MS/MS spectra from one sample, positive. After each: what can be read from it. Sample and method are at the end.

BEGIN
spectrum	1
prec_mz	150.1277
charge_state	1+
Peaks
88.0763: 1,
108.9045: 1,
121.0889: 1 = C8H11N+•,
122.0319: 1,
132.1019: 1,
135.1044: 2 = C9H13N+•,
150.1278: 100 = C10H16N+ precursor
END
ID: Ion formula C10H16N+; adduct and structure open. This scan alone may not settle the call. It comes off at 13.2 min. Energy setting: 35.

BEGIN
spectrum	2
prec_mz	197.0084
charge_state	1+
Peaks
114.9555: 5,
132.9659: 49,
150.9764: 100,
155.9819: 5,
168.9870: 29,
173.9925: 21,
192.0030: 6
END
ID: Likely inorganic or metal-containing ion. It comes off at 13.2 min. Energy setting: 35.

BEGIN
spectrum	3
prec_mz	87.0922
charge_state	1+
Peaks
70.0659: 100 = C4H8N+ (NH3 lost),
87.0923: 21 = C4H11N2+ precursor
END
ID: Likely formula C4H10N2 ([M+H]+, ion C4H11N2+). It comes off at 13.3 min. Energy setting: 35.
Ranked candidates for C4H10N2 [M+H]+: 2-methylprop-1-ene-1,1-diamine, CC(C)=C(N)N (0.11); 1-imino-2-methylpropan-2-amine, CC(C)(N)C=N (0.04); but-3-ene-1,1-diamine, C=CCC(N)N (0.04); 2-(methylideneamino)propan-2-amine, C=NC(C)(C)N (0.04); pyrrolidin-3-amine, NC1CCNC1 (0.03); other (0.74)

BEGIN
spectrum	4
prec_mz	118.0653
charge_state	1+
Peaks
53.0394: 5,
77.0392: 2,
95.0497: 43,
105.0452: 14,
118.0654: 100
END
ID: Ion formula probably C8H8N+. It comes off at 13.3 min. Energy setting: 35.

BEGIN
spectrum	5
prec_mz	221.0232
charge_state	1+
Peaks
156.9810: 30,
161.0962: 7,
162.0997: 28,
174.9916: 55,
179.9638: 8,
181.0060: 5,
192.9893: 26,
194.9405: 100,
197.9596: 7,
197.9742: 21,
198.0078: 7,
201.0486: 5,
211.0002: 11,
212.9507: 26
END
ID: Likely inorganic or metal-containing ion. It comes off at 13.3 min. Energy setting: 35.

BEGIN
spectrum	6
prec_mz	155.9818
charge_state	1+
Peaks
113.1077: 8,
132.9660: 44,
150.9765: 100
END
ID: Likely inorganic or metal-containing ion. It comes off at 13.4 min. Energy setting: 35.

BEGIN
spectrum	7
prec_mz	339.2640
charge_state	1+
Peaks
69.0706: 25 = C5H9+,
71.0863: 18 = C5H11+,
83.0863: 29 = C6H11+,
97.1017: 24 = C7H13+,
161.0961: 44 = C11H13O+,
218.9938: 37,
220.1334: 28,
234.1854: 44 = C15H24NO+,
248.9474: 20,
266.9569: 51,
276.1960: 100 = C17H26NO2+ (C2H9NO lost),
289.9401: 21,
312.9069: 29,
322.3184: 23
END
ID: Ion formula probably C19H35N2O3+. It comes off at 13.4 min. Energy setting: 35.

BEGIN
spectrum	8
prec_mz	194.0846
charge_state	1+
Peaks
58.0659: 12 = C3H8N+,
71.0737: 9,
72.0815: 63 = C4H10N+,
123.0112: 21 = C3H7O3S+ (C4H9N lost),
135.0441: 31,
141.0217: 3,
147.0802: 4,
149.0596: 3,
171.0610: 3,
194.0845: 100 = C7H16NO3S+ precursor
END
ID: Ion formula probably C7H16NO3S+. It comes off at 13.4 min. Energy setting: 35.

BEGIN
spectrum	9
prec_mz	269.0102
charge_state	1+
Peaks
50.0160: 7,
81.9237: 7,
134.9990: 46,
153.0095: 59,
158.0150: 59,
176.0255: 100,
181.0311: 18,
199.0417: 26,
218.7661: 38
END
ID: Likely metal adduct ion. It comes off at 13.4 min. Energy setting: 35.

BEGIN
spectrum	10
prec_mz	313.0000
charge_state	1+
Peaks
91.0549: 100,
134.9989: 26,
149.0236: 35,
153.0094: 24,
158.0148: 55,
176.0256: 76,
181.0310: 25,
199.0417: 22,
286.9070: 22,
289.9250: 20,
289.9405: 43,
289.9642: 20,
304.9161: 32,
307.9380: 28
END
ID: Small ions: 91.0549 C7H7+. Possible markers: 91.0549 (benzyl or tropylium). Formula: undetermined. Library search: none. It comes off at 13.4 min. Energy setting: 35.

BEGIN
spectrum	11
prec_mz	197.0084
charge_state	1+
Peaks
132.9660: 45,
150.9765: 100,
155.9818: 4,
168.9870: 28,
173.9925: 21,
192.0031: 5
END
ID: Likely inorganic or metal-containing ion. It comes off at 13.4 min. Energy setting: 35.

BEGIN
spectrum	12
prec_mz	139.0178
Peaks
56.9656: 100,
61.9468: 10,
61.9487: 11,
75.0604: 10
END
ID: Likely inorganic or metal-containing ion. It comes off at 13.4 min. Energy setting: 35.

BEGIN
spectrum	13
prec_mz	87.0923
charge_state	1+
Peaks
70.0658: 100 = C4H8N+ (NH3 lost),
87.0922: 22 = C4H11N2+ precursor
END
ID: Likely formula C4H10N2 ([M+H]+, ion C4H11N2+). It comes off at 13.5 min. Energy setting: 35.
Ranked candidates for C4H10N2 [M+H]+: 2-methylprop-1-ene-1,1-diamine, CC(C)=C(N)N (0.11); 1-imino-2-methylpropan-2-amine, CC(C)(N)C=N (0.04); but-3-ene-1,1-diamine, C=CCC(N)N (0.04); 2-(methylideneamino)propan-2-amine, C=NC(C)(C)N (0.04); pyrrolidin-3-amine, NC1CCNC1 (0.03); other (0.74)

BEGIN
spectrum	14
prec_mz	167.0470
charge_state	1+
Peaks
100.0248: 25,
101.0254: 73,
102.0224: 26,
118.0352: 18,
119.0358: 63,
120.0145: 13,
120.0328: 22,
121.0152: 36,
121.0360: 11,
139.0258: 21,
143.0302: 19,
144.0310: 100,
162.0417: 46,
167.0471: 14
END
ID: Formula: undetermined. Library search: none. The spectrum may be mixed. It comes off at 13.5 min. Energy setting: 35.

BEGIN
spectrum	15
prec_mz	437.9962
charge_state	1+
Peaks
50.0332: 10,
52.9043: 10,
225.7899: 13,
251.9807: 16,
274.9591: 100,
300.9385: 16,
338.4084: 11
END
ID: Likely inorganic or metal-containing ion. It comes off at 13.5 min. Energy setting: 35.

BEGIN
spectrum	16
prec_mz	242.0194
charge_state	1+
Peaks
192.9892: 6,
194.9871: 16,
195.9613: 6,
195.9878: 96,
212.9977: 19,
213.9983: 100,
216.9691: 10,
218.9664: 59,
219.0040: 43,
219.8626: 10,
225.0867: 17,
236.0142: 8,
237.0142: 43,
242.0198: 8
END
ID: Formula: undetermined. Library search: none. It comes off at 13.5 min. Energy setting: 35.

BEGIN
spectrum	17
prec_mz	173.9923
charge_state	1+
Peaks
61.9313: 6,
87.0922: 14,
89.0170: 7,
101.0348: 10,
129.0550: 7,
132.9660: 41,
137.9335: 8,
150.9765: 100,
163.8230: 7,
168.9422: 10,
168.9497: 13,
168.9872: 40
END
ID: Likely inorganic or metal-containing ion. It comes off at 13.5 min. Energy setting: 35.

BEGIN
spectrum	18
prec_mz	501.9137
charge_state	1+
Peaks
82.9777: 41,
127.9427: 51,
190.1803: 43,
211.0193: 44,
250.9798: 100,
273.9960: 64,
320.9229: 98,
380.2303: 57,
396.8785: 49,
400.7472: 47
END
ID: Likely inorganic or metal-containing ion. It comes off at 13.6 min. Energy setting: 35.

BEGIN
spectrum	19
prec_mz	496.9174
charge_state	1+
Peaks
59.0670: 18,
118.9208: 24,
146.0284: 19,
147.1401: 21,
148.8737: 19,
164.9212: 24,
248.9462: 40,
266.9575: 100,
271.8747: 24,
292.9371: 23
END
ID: Likely inorganic or metal-containing ion. It comes off at 13.6 min. Energy setting: 35.

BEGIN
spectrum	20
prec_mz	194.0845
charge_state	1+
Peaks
58.0659: 8 = C3H8N+,
59.0499: 3 = C3H7O+,
71.0736: 5,
72.0815: 69 = C4H10N+,
123.0112: 22 = C3H7O3S+ (C4H9N lost),
135.0441: 30,
141.0216: 4,
147.0806: 5,
194.0846: 100 = C7H16NO3S+ precursor
END
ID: Ion formula probably C7H16NO3S+. It comes off at 13.6 min. Energy setting: 35.

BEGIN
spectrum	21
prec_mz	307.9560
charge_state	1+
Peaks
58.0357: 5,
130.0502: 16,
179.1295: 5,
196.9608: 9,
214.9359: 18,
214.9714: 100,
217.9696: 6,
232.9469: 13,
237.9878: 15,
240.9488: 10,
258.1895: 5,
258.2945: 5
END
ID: Likely inorganic or metal-containing ion. It comes off at 13.6 min. Energy setting: 35.

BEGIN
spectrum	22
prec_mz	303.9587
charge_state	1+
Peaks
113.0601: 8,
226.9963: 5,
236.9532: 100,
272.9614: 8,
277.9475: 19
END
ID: Likely inorganic or metal-containing ion. It comes off at 13.7 min. Energy setting: 35.

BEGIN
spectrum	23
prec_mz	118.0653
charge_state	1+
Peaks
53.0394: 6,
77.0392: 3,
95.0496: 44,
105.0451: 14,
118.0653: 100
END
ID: Ion formula probably C8H8N+. It comes off at 13.7 min. Energy setting: 35.

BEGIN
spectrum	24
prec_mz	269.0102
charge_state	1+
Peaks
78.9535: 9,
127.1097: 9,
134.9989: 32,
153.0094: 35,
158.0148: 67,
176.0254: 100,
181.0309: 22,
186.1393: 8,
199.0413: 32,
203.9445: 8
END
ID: Likely metal adduct ion. It comes off at 13.7 min. Energy setting: 35.

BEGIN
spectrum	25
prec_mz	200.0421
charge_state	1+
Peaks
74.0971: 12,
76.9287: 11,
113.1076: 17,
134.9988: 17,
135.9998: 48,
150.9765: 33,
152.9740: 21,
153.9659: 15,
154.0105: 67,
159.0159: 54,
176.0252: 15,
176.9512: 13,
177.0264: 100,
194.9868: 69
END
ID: Formula: undetermined. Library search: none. It comes off at 13.7 min. Energy setting: 35.

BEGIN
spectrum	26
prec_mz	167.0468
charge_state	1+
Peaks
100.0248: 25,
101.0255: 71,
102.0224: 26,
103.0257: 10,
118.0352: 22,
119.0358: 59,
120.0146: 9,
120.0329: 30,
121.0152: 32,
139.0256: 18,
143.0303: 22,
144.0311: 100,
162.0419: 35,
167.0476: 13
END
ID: Formula: undetermined. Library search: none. The spectrum may be mixed. It comes off at 13.7 min. Energy setting: 35.

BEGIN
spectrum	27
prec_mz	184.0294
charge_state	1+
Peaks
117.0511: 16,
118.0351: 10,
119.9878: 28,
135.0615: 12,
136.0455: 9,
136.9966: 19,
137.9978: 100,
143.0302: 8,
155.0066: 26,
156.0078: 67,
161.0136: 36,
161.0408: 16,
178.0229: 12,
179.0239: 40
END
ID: Probably not a sample metabolite as such: iron adduct ion, FeC6H12N2O+. It comes off at 13.7 min. Energy setting: 35.

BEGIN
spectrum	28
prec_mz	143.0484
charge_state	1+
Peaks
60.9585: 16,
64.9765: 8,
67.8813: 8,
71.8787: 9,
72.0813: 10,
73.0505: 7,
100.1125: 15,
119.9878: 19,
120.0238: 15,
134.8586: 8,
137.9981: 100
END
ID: Formula: undetermined. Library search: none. It comes off at 13.7 min. Energy setting: 35.

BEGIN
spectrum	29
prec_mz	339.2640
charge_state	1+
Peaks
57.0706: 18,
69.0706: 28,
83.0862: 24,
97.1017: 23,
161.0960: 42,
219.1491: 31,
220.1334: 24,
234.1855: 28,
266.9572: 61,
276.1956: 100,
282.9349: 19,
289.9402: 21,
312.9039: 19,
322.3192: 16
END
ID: Small ions: 97.1017 C7H13+, 83.0862 C6H11+. Formula: undetermined. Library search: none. It comes off at 13.8 min. Energy setting: 35.

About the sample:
Mass spectrometer: Q Exactive
Dose: 90 nM
Time: 6 hours
Latitude and longitude as deposited: 48.15 N, 123.01 W
Setting: Puget Sound seawater, 8 m depth, summer
Treatment: 13C7,15N-labelled homarine
Method: HILIC positive mode DDA
Material: marine particulate matter on filter
Project: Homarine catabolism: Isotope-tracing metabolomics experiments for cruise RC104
